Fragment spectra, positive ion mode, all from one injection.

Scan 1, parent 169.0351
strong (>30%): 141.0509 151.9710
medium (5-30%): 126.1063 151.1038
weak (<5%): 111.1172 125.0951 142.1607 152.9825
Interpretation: Tentative composition C5H5N4O3+. A better scan would help confirm this. Some main peaks are unassigned, so the spectrum may be mixed. Retention 3.3 min.

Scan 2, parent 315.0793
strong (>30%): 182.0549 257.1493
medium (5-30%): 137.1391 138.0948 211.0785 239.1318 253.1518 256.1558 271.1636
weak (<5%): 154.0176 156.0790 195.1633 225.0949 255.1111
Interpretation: Tentative composition C10H16N2NaO8+. A better scan would help confirm this. Some main peaks are unassigned, so the spectrum may be mixed. Retention 3.3 min.

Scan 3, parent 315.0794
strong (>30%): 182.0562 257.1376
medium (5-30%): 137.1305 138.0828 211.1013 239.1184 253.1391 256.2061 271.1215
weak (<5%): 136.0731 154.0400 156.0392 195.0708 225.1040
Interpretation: Ion formula C10H16N2NaO8+; adduct and structure open. A better scan would help confirm this. Some main peaks are unassigned, so the spectrum may be mixed. Retention 3.3 min.

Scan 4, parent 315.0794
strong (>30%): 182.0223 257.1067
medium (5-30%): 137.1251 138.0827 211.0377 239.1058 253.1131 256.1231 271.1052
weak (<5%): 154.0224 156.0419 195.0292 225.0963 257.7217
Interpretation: Tentative composition C10H16N2NaO8+. A better scan would help confirm this. Some main peaks are unassigned, so the spectrum may be mixed. Retention 3.3 min.

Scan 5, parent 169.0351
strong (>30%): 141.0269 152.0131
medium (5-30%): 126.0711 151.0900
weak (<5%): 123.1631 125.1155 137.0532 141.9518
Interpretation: Ion formula C5H5N4O3+; adduct and structure open. A better scan would help confirm this. Some main peaks are unassigned, so the spectrum may be mixed. Retention 3.4 min.

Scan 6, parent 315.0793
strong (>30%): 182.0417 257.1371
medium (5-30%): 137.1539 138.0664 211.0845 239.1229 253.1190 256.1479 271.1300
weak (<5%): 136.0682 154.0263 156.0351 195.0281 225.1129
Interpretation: Tentative composition C10H16N2NaO8+. A better scan would help confirm this. Some main peaks are unassigned, so the spectrum may be mixed. Retention 3.4 min.

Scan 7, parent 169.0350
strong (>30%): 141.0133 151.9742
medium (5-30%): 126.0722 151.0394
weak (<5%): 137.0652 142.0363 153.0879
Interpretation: Ion formula C5H5N4O3+; adduct and structure open. A better scan would help confirm this. Some main peaks are unassigned, so the spectrum may be mixed. Retention 3.4 min.

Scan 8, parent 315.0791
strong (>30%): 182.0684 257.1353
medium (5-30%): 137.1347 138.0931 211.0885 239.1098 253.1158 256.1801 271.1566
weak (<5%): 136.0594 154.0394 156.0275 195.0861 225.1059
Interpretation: Tentative composition C10H16N2NaO8+. A better scan would help confirm this. Some main peaks are unassigned, so the spectrum may be mixed. Retention 3.4 min.

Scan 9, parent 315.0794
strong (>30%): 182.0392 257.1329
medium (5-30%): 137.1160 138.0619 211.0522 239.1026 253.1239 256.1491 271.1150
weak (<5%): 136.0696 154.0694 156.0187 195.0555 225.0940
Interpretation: Tentative composition C10H16N2NaO8+. A better scan would help confirm this. Some main peaks are unassigned, so the spectrum may be mixed. Retention 3.4 min.

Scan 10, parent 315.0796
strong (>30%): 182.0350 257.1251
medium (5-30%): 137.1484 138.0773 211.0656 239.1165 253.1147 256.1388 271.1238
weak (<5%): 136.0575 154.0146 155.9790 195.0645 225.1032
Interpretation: Tentative composition C10H16N2NaO8+. A better scan would help confirm this. Some main peaks are unassigned, so the spectrum may be mixed. Retention 3.4 min.

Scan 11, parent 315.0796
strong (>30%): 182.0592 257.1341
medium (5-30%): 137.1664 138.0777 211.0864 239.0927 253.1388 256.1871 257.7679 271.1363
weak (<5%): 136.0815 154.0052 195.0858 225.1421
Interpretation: Tentative composition C10H16N2NaO8+. A better scan would help confirm this. Some main peaks are unassigned, so the spectrum may be mixed. Retention 3.4 min.

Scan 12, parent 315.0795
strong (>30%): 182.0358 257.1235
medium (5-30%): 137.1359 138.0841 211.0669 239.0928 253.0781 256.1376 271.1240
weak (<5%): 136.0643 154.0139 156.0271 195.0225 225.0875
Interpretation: Tentative composition C10H16N2NaO8+. A better scan would help confirm this. Some main peaks are unassigned, so the spectrum may be mixed. Retention 3.4 min.

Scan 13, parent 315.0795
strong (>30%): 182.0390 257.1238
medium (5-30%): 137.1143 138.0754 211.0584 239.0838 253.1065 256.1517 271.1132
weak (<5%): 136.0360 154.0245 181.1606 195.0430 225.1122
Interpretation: Tentative composition C10H16N2NaO8+. A better scan would help confirm this. Some main peaks are unassigned, so the spectrum may be mixed. Retention 3.5 min.

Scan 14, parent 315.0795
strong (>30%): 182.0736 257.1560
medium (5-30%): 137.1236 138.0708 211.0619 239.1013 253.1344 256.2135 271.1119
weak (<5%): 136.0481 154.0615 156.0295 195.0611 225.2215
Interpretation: Tentative composition C10H16N2NaO8+. A better scan would help confirm this. Some main peaks are unassigned, so the spectrum may be mixed. Retention 3.5 min.

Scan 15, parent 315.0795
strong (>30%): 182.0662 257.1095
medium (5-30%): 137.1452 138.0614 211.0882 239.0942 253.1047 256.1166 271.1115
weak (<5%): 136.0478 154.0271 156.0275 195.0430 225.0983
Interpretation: Tentative composition C10H16N2NaO8+. A better scan would help confirm this. Some main peaks are unassigned, so the spectrum may be mixed. Retention 3.5 min.

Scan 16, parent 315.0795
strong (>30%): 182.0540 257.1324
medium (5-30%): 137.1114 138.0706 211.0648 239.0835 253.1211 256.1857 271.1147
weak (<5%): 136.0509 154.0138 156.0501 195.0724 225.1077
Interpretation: Tentative composition C10H16N2NaO8+. A better scan would help confirm this. Some main peaks are unassigned, so the spectrum may be mixed. Retention 3.5 min.

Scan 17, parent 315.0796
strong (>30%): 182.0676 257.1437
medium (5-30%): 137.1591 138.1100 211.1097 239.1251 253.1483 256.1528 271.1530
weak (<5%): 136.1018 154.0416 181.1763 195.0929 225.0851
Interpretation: Tentative composition C10H16N2NaO8+. A better scan would help confirm this. Some main peaks are unassigned, so the spectrum may be mixed. Retention 3.5 min.

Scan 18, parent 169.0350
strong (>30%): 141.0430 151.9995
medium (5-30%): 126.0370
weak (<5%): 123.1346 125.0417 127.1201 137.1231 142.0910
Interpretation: Tentative composition C5H5N4O3+. A better scan would help confirm this. Retention 3.5 min.

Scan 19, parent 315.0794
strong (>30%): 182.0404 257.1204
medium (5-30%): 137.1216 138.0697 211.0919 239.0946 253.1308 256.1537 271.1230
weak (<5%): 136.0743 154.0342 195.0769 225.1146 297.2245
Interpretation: Tentative composition C10H16N2NaO8+. A better scan would help confirm this. Some main peaks are unassigned, so the spectrum may be mixed. Retention 3.5 min.

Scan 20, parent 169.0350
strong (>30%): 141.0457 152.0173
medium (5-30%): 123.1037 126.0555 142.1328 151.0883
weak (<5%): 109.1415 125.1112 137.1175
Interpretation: Tentative composition C5H5N4O3+. A better scan would help confirm this. Some main peaks are unassigned, so the spectrum may be mixed. Retention 3.6 min.

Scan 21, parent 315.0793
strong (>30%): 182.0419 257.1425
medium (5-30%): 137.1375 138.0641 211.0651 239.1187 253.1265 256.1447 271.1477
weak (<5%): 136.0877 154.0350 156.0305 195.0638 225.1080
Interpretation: Tentative composition C10H16N2NaO8+. A better scan would help confirm this. Some main peaks are unassigned, so the spectrum may be mixed. Retention 3.6 min.

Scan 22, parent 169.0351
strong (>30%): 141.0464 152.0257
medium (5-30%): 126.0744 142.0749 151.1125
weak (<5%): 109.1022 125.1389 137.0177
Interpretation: Tentative composition C5H5N4O3+. A better scan would help confirm this. Some main peaks are unassigned, so the spectrum may be mixed. Retention 3.6 min.

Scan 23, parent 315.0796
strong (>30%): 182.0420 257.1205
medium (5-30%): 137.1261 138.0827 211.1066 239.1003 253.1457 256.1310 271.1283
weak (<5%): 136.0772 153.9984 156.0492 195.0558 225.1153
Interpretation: Tentative composition C10H16N2NaO8+. A better scan would help confirm this. Some main peaks are unassigned, so the spectrum may be mixed. Retention 3.6 min.

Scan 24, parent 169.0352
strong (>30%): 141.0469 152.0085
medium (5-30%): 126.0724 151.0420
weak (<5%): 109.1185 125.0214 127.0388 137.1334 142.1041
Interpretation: Tentative composition C5H5N4O3+. A better scan would help confirm this. Some main peaks are unassigned, so the spectrum may be mixed. Retention 3.6 min.

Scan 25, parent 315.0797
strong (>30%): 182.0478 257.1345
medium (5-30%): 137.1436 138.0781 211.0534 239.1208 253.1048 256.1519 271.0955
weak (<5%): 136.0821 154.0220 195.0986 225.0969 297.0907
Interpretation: Tentative composition C10H16N2NaO8+. Some main peaks are unassigned, so the spectrum may be mixed. Retention 3.6 min.

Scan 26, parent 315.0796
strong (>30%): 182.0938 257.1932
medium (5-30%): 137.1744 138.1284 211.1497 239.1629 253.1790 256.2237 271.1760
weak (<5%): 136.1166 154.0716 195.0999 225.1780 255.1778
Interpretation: Ion formula C10H16N2NaO8+; adduct and structure open. A better scan would help confirm this. Some main peaks are unassigned, so the spectrum may be mixed. Retention 3.6 min.

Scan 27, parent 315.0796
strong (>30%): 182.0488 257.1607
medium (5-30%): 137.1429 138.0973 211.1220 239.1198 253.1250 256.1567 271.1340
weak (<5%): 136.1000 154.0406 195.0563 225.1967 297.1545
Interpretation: Ion formula C10H16N2NaO8+; adduct and structure open. A better scan would help confirm this. Some main peaks are unassigned, so the spectrum may be mixed. Retention 3.6 min.

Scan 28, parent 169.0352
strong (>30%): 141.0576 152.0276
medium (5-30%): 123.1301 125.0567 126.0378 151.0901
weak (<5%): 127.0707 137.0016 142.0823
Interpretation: Tentative composition C5H5N4O3+. A better scan would help confirm this. Some main peaks are unassigned, so the spectrum may be mixed. Retention 3.6 min.

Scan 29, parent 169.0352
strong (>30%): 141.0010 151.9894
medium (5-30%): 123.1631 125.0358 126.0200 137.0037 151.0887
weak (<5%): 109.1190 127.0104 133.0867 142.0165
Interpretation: Ion formula C5H5N4O3+; adduct and structure open. A better scan would help confirm this. Some main peaks are unassigned, so the spectrum may be mixed. Retention 3.7 min.

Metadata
Organism or sample type: Homo sapiens
MS platform: LTQ Orbitrap Velos (Thermo Scientific)
This injection: material: maternal plasma
Dataset: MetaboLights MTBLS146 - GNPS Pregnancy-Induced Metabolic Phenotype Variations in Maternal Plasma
Keywords: Homo sapiens
Repository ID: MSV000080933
